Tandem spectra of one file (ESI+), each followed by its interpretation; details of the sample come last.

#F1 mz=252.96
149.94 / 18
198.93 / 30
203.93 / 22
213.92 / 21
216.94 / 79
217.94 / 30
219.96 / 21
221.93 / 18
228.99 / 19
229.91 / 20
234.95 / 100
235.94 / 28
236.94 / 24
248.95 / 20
Likely inorganic or metal-containing ion. It comes off at 1.4 min.

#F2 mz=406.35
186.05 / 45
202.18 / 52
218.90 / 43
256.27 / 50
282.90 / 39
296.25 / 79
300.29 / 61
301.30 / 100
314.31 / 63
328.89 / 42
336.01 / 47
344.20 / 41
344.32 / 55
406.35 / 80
Tentative composition C22H48NO5+. This spectrum alone may not be enough to confirm it. It comes off at 5.0 min.

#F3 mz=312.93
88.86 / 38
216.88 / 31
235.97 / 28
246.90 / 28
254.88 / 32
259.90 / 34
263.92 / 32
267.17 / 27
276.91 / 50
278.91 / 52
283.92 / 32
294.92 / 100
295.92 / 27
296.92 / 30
Likely inorganic or metal-containing ion. It comes off at 1.9 min.

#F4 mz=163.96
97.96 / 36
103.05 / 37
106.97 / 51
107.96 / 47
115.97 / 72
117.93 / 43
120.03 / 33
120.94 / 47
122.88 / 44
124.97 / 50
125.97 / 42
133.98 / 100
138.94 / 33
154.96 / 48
Likely inorganic or metal-containing ion. It comes off at 1.8 min.

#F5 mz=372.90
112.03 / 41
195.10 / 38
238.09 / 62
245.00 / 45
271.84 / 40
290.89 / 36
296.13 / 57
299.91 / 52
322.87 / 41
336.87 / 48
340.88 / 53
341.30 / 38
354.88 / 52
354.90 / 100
Likely inorganic or metal-containing ion. It comes off at 2.2 min.

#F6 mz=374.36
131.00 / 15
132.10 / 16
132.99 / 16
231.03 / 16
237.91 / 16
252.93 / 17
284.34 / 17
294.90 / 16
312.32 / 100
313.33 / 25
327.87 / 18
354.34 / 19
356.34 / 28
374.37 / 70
Tentative composition C22H48NO3+. It comes off at 5.3 min.

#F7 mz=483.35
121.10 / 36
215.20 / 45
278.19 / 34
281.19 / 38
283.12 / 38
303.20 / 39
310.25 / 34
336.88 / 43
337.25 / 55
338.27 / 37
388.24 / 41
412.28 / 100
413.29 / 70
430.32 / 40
Tentative composition C26H47N2O6+. This scan alone may not settle the call. It comes off at 4.6 min.

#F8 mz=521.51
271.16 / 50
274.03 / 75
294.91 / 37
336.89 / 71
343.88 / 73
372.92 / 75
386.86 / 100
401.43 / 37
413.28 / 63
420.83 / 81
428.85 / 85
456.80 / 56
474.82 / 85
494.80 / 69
Likely inorganic or metal-containing ion. It comes off at 1.6 min.

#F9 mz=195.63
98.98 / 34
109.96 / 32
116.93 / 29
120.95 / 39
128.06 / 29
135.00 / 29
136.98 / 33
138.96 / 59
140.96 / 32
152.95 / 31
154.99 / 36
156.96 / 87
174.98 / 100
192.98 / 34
Likely inorganic or metal-containing ion. It comes off at 2.8 min.

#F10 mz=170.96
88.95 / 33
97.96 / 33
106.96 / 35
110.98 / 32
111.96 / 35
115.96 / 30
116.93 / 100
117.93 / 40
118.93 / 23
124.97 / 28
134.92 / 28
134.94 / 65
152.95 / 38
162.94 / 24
Likely inorganic or metal-containing ion. It comes off at 1.7 min.

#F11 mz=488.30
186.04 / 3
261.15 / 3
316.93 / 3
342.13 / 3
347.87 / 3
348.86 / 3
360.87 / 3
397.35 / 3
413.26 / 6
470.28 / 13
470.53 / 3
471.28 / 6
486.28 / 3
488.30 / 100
Composition C26H43NNaO6+; not identified further. This ion alone may not settle the call. It comes off at 4.7 min.

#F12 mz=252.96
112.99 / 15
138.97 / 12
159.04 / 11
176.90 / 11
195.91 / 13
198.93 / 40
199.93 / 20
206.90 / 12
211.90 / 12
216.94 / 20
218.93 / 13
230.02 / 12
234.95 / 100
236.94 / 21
Likely inorganic or metal-containing ion. It comes off at 3.0 min.

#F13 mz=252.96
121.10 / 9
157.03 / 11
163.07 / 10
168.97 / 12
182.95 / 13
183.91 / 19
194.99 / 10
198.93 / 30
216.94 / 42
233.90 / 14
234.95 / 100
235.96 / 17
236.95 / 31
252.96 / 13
Likely inorganic or metal-containing ion. It comes off at 2.5 min.

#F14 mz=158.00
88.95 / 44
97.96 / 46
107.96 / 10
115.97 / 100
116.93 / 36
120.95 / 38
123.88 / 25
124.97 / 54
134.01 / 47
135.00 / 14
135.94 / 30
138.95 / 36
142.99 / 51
Likely inorganic or metal-containing ion. It comes off at 3.2 min.

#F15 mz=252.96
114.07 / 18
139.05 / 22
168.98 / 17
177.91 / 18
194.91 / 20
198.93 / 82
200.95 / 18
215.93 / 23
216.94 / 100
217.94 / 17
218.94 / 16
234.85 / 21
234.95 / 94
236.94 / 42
Likely inorganic or metal-containing ion. It comes off at 3.2 min.

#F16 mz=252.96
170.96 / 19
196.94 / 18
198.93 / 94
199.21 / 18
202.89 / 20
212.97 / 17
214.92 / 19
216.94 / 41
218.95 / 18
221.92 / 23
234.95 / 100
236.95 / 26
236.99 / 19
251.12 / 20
Likely inorganic or metal-containing ion. It comes off at 2.8 min.

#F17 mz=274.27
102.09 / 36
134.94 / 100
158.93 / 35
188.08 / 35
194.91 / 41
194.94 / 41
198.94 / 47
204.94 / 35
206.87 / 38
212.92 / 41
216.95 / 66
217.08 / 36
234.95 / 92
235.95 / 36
Tentative composition C16H36NO2+. This scan alone may not settle the call. It comes off at 3.3 min.

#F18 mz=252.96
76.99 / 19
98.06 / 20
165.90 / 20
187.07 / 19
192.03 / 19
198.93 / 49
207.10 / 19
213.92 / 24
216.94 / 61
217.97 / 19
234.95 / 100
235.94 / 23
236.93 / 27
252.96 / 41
Likely inorganic or metal-containing ion. It comes off at 2.0 min.

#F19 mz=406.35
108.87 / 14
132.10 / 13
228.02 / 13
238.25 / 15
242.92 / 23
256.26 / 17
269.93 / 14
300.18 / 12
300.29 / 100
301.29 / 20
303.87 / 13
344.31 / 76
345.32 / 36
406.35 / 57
Tentative composition C22H48NO5+. It comes off at 5.2 min.

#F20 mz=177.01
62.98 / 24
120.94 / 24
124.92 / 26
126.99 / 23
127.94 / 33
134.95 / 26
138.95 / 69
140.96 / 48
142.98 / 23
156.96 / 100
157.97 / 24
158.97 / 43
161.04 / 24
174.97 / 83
Likely inorganic or metal-containing ion. It comes off at 2.8 min.

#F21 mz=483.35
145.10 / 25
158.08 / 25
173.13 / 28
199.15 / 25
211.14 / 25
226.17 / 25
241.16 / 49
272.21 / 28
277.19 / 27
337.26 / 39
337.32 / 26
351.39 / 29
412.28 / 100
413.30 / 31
[M+NH4]+ of C26H43NO6; a weak lead is glycocholic acid, CC(CCC(=O)NCC(=O)O)C1CCC2C3C(O)CC4CC(O)CCC4(C)C3CC(O)C12C or something close to it. It comes off at 4.5 min.
Possible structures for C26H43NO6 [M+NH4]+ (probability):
  0.24 glycocholic acid, CC(CCC(=O)NCC(=O)O)C1CCC2C3C(O)CC4CC(O)CCC4(C)C3CC(O)C12C
  0.05 CC(CCC(=O)NCC(=O)O)C1CCC2C3CC(O)C4CC(O)CCC4(C)C3CC(O)C12C
  0.03 CC(CCC(=O)NCC(=O)O)C1CCC2C3(O)CCC4CC(O)CCC4(C)C3CC(O)C12C
  0.03 glycohyocholic acid, CC(CCC(=O)NCC(=O)O)C1CCC2C3C(O)C(O)C4CC(O)CCC4(C)C3CCC12C
  0.65 other

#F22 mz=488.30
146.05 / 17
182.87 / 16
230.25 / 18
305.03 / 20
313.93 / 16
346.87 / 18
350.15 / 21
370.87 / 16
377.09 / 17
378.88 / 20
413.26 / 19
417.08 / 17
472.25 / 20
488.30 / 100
Tentative composition C26H43NNaO6+. This ion alone may not settle the call. It comes off at 4.4 min.

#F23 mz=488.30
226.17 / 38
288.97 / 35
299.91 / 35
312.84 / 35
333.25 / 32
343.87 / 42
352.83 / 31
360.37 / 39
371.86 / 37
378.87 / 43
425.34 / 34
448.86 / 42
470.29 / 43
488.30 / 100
Tentative composition C26H43NNaO6+. This ion alone may not settle the call. It comes off at 4.0 min.

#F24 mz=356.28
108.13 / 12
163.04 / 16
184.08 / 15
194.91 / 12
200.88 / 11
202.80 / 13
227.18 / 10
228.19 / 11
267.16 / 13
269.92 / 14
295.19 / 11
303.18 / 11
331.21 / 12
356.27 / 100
Tentative composition C18H39NNaO4+. This ion alone may not settle the call. It comes off at 4.6 min.

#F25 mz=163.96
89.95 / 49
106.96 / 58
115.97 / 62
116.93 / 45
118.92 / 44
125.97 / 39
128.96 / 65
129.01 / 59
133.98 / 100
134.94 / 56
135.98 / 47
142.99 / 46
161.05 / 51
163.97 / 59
Likely inorganic or metal-containing ion. It comes off at 1.3 min.

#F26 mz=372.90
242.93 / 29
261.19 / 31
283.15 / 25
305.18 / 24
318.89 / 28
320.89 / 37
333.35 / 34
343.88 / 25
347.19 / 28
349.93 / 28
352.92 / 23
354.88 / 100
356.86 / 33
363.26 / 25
Likely inorganic or metal-containing ion. It comes off at 2.1 min.

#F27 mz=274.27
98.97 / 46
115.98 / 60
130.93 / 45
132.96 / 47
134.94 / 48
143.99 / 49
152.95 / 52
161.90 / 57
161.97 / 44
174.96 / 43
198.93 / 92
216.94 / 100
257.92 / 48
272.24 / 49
Tentative composition C16H36NO2+. It comes off at 3.0 min.

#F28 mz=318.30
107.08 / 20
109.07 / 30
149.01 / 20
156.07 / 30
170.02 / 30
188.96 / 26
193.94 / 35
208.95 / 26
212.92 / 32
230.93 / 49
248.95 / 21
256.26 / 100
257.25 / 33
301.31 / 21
Tentative composition C18H40NO3+. This scan alone may not settle the call. It comes off at 3.7 min.

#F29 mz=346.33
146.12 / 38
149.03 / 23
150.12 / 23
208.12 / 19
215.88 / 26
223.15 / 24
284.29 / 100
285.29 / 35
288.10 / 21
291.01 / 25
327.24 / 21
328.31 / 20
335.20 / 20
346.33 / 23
Tentative composition C20H44NO3+. This scan alone may not settle the call. It comes off at 4.6 min.

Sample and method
Source given for the study: Bryozoan and Tunicates
Instrument: maXis
Preparation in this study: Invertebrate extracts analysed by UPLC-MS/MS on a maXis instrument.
Study design: Extracts of bryozoan and tunicate invertebrates from a reef were profiled by UPLC-MS/MS for molecular networking.
Run details: material: invertebrate extract (bryozoan or tunicate); method: UPLC-MS/MS, maXis
Data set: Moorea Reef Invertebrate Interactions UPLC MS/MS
